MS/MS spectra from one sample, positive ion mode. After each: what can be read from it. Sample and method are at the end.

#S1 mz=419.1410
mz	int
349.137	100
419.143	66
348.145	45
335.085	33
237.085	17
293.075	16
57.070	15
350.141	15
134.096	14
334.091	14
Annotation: By mass alone: 134.096 C9H12N+, 57.070 C4H9+. Ranked ion formulas (unconfirmed): C16H27N4O5S2+ 0.19. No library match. Elutes at 0.2 min.

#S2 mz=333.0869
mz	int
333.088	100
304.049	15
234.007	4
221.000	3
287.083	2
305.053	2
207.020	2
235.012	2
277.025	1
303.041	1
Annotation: Likely metal adduct ion. Elutes at 0.2 min.

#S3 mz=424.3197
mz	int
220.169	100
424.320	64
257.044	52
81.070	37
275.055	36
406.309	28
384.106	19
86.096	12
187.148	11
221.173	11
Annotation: Ion C28H42NO2+, likely [M+H]+ of C28H41NO2; structure open. Elutes at 0.7 min.
Ranked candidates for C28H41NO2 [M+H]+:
CC1=CC2C3C(C=CC4C(C)CC(C)CC43C)C(=O)C23C(=O)NC(CC(C)C)C3C1C (in silico): 0.16
not listed: 0.84
Annotated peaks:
81.070: C6H9+
86.096: C5H12N+
187.148: C14H19+
220.169: C14H22NO+
406.309: C28H40NO+
424.320: precursor

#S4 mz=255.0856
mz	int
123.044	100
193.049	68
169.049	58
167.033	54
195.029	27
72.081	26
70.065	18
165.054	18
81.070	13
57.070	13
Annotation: Losses from the precursor: C5H8O4 to 123.044. By mass alone: 169.049 C8H9O4+, 123.044 C7H7O2+, 81.070 C6H9+, 72.081 C4H10N+, 70.065 C4H8N+, 57.070 C4H9+. Commonly read as 70.065 (proline immonium), though other structures fit. Formula: undetermined. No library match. Elutes at 1.7 min.

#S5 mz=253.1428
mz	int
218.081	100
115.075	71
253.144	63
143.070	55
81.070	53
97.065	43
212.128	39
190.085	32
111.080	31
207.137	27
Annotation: Ion C14H21O4+, likely [M+H]+ of C14H20O4; structure open. Elutes at 2.1 min.
Annotated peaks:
81.070: C6H9+
97.065: C6H9O+
111.080: C7H11O+
115.075: C6H11O2+
143.070: C7H11O3+
207.137: C13H19O2+
253.144: precursor

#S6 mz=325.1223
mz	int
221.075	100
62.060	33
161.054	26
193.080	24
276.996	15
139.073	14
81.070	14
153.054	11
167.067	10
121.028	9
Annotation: Losses from the precursor: C5H8O4 to 193.080. By mass alone: 153.054 C8H9O3+, 81.070 C6H9+, 62.060 C2H8NO+. Formula: undetermined. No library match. Elutes at 2.3 min.

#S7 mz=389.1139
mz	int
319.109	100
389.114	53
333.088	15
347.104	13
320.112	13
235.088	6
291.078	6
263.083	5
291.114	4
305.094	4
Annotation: Likely metal adduct ion. Elutes at 3.1 min.

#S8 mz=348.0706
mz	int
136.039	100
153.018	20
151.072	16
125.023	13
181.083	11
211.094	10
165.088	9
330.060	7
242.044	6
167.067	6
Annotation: Ion C16H14NO8+, likely [M+H]+ of C16H13NO8; structure open. Likely class: Benzene and substituted derivatives. Elutes at 3.2 min.
Annotated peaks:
125.023: C6H5O3+
136.039: C7H6NO2+
153.018: C7H5O4+
242.044: C13H8NO4+
330.060: C16H12NO7+

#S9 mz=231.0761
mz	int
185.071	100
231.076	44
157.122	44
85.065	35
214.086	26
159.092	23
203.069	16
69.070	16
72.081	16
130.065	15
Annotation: Ion formula probably C12H11N2O3+. Elutes at 3.6 min.

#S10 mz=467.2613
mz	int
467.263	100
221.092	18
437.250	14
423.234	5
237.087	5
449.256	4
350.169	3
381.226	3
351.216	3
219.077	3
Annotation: Ion C23H40NaO8+, likely [M+Na]+ of C23H40O8; structure open. This scan alone may not settle the call. Elutes at 3.6 min.
Annotated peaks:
350.169: C17H27NaO6+•
351.216: C20H31O5+
381.226: C21H33O6+
423.234: C21H36NaO7+
437.250: C22H38NaO7+
467.263: precursor

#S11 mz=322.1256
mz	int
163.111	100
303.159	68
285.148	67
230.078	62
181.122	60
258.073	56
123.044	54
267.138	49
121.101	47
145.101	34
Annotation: Ion C14H21NNaO6+, likely [M+Na]+ of C14H21NO6; structure open. This ion alone may not settle the call. Elutes at 3.8 min.
Annotated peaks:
123.044: C7H7O2+
145.101: C11H13+
163.111: C11H15O+
181.122: C11H17O2+
230.078: C11H13NNaO3+

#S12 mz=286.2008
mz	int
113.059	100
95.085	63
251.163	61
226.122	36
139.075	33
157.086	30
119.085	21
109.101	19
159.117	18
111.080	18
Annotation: Ion formula probably C15H28NO4+. Elutes at 4.6 min.
Annotated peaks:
95.085: C7H11+
109.101: C8H13+
111.080: C7H11O+
113.059: C6H9O2+
119.085: C9H11+
139.075: C8H11O2+
157.086: C8H13O3+
159.117: C12H15+
251.163: C15H23O3+

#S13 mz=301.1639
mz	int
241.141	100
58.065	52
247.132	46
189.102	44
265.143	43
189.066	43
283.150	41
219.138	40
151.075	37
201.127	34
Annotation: Ion formula probably C15H25O6+. This ion alone may not settle the call. Elutes at 4.7 min.
Annotated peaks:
151.075: C9H11O2+
201.127: C14H17O+
219.138: C14H19O2+
247.132: C15H19O3+
265.143: C15H21O4+

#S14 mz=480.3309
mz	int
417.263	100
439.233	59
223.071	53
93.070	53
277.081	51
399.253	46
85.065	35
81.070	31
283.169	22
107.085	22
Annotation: Ion C27H46NO6+, likely [M+NH4]+ of C27H42O6; structure open. Elutes at 4.7 min.
Annotated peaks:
81.070: C6H9+
85.065: C5H9O+
93.070: C7H9+
107.085: C8H11+
399.253: C25H35O4+
417.263: C25H37O5+

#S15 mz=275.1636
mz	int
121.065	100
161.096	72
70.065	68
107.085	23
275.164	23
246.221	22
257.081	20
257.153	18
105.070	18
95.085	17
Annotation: Losses from the precursor: H2O to 257.153. By mass alone: 121.065 C8H9O+, 107.085 C8H11+, 105.070 C8H9+, 95.085 C7H11+, 70.065 C4H8N+. Commonly read as 70.065 (proline immonium), though other structures fit. Formula: undetermined. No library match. Elutes at 4.9 min.

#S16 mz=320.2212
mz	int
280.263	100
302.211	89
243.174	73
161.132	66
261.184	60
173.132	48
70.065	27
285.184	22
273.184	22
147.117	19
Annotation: The ion is C19H30NO3+. Elutes at 5.7 min.
Annotated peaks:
70.065: C4H8N+
147.117: C11H15+
161.132: C12H17+
173.132: C13H17+
243.174: C17H23O+
261.184: C17H25O2+
273.184: C18H25O2+
285.184: C19H25O2+
302.211: C19H28NO2+

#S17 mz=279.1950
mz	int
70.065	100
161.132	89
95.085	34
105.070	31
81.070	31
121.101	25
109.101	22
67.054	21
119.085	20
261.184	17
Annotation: Losses from the precursor: H2O to 261.184. By mass alone: 161.132 C12H17+, 119.085 C9H11+, 109.101 C8H13+, 105.070 C8H9+, 95.085 C7H11+, 81.070 C6H9+, 70.065 C4H8N+, 67.054 C5H7+. Commonly read as 70.065 (proline immonium), though other structures fit. Formula: undetermined. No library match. Elutes at 6.0 min.

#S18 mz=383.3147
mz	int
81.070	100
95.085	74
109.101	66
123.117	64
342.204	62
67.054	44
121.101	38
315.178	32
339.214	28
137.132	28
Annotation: Ion formula probably C23H43O4+. Elutes at 6.0 min.
Annotated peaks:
67.054: C5H7+
81.070: C6H9+
95.085: C7H11+
109.101: C8H13+
123.117: C9H15+
137.132: C10H17+

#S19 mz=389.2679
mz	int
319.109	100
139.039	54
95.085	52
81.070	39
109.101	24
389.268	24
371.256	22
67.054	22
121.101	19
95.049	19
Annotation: The ion is C24H37O4+. Elutes at 6.1 min.
Annotated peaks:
67.054: C5H7+
81.070: C6H9+
95.049: C6H7O+
95.085: C7H11+
109.101: C8H13+
139.039: C7H7O3+
371.256: C24H35O3+
389.268: precursor

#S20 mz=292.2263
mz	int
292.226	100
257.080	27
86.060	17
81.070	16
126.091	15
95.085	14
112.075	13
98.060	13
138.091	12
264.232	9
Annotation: Ion formula probably C18H30NO2+. Elutes at 6.7 min.
Annotated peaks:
81.070: C6H9+
86.060: C4H8NO+
95.085: C7H11+
98.060: C5H8NO+
112.075: C6H10NO+
126.091: C7H12NO+
138.091: C8H12NO+
264.232: C17H30NO+
292.226: precursor

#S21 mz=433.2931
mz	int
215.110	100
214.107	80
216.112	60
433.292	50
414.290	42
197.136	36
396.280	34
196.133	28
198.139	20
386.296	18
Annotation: Formula: undetermined. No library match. Elutes at 7.1 min.

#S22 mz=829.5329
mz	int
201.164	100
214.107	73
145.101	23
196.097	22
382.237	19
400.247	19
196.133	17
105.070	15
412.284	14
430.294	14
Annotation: By mass alone: 145.101 C11H13+, 105.070 C8H9+. Formula: undetermined. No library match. Elutes at 7.1 min.

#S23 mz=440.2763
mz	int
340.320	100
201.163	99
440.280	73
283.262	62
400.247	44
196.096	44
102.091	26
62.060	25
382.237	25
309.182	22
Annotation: By mass alone: 102.091 C5H12NO+, 62.060 C2H8NO+. Formula: undetermined. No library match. Elutes at 7.3 min.

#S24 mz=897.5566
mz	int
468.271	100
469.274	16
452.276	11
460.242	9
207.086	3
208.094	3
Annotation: Ion formula probably C44H82NO17+. What was isolated is the M+1 isotope of that ion. Elutes at 7.7 min.

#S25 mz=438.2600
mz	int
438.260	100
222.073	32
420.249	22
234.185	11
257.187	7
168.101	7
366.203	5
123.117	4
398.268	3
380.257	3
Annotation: Ion formula probably C25H37NNaO4+. Elutes at 7.9 min.
Ranked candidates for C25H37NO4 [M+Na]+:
Bimatoprost, CCNC(=O)CCCC=CCC1C(O)CC(O)C1C=CC(O)CCc1ccccc1: 0.10
Phomacin D, CC1=CC2C=C(C)C(C)C3C(CC(C)C)NC(=O)C23C(=O)CCC(=O)CC(CO)C1: 0.04
Salmeterol, OCc1cc(C(O)CNCCCCCCOCCCCc2ccccc2)ccc1O: 0.04
not listed: 0.82
Annotated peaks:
123.117: C9H15+
168.101: C9H14NO2+
222.073: C9H13NNaO4+
234.185: C15H24NO+
257.187: C16H26NaO+
366.203: C21H29NNaO3+
380.257: C25H34NO2+
398.268: C25H36NO3+
420.249: C25H35NNaO3+
438.260: precursor

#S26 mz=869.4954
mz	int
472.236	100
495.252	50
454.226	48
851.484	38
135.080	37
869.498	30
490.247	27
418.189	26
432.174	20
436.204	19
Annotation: Losses from the precursor: H2O to 851.484. By mass alone: 135.080 C9H11O+. Formula: undetermined. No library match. Elutes at 7.9 min.

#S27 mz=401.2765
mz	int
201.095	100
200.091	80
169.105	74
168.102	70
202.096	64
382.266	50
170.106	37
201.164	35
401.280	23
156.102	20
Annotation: By mass alone: 156.102 C8H14NO2+. Formula: undetermined. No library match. Elutes at 8.0 min.

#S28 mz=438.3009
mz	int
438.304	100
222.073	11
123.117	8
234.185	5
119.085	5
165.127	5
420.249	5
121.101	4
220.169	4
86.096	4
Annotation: By mass alone: 165.127 C11H17O+, 123.117 C9H15+, 119.085 C9H11+, 86.096 C5H12N+. Commonly read as 86.096 (leucine or isoleucine immonium), though other structures fit. Formula: undetermined. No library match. Elutes at 8.0 min.

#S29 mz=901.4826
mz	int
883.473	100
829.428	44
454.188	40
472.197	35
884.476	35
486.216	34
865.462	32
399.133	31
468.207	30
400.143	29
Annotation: Losses from the precursor: H2O to 883.473, 2 H2O to 865.462. Formula: undetermined. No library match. Elutes at 8.0 min.

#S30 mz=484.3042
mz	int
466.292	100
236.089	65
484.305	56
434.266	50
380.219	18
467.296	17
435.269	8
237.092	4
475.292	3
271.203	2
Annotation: Ion formula probably C27H43NNaO5+. This ion alone may not settle the call. Elutes at 8.2 min.
Annotated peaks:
236.089: C10H15NNaO4+
380.219: C22H31NNaO3+
466.292: C27H41NNaO4+
484.305: precursor

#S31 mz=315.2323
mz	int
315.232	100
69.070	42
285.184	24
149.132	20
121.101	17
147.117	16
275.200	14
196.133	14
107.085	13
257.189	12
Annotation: Ion formula probably C21H31O2+. Elutes at 8.5 min.
Annotated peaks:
69.070: C5H9+
107.085: C8H11+
147.117: C11H15+
149.132: C11H17+
257.189: C18H25O+
275.200: C18H27O2+
285.184: C19H25O2+
315.232: precursor

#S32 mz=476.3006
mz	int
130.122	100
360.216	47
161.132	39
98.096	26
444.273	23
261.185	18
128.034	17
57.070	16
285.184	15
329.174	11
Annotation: Ion C27H42NO6+, likely [M+H]+ of C27H41NO6; structure open. Elutes at 8.7 min.
Annotated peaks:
57.070: C4H9+
98.096: C6H12N+
128.034: C5H6NO3+
130.122: C7H16NO+
161.132: C12H17+
261.185: C17H25O2+
285.184: C19H25O2+
329.174: C20H25O4+
360.216: C21H30NO4+
444.273: C26H38NO5+

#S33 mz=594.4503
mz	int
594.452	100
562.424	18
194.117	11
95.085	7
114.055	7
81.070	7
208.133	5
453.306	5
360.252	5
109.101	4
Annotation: Ion formula probably C38H60NO4+. Elutes at 8.8 min.
Annotated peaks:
81.070: C6H9+
95.085: C7H11+
109.101: C8H13+
114.055: C5H8NO2+
194.117: C11H16NO2+
208.133: C12H18NO2+
360.252: C22H34NO3+
562.424: C37H56NO3+
594.452: precursor

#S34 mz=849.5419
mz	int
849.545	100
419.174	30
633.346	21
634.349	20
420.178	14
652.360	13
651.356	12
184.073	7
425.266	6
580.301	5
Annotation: Formula: undetermined. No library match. Elutes at 8.9 min.

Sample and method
Sample origin: Alternaria
MS platform: Q Exactive
This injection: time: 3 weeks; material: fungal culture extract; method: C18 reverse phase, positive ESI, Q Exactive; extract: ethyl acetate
Title: Chemical and Genetic Fungal Diversity
Repository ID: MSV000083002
